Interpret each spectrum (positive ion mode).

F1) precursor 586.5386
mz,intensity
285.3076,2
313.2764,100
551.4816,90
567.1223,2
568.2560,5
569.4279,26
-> Composition C35H72NO5+; not identified further. Much of the strong signal is not assigned to this ion. RT = 23.1 min

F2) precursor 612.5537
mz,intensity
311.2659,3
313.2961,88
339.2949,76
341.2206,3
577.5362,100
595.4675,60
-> Composition C37H74NO5+; not identified further. RT = 23.2 min

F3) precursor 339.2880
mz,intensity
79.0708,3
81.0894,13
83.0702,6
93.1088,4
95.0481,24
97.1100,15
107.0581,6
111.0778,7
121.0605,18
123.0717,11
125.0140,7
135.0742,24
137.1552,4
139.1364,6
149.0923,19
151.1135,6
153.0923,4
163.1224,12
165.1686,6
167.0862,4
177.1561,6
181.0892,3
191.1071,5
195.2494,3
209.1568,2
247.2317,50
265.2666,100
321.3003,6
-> Best ion formula, uncertain: C21H39O3+. This scan alone may not settle the call. Much of the strong signal is not assigned to this ion. RT = 23.3 min

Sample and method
Source: Homo sapiens
Acquired on: LTQ Velos ETD
Sample: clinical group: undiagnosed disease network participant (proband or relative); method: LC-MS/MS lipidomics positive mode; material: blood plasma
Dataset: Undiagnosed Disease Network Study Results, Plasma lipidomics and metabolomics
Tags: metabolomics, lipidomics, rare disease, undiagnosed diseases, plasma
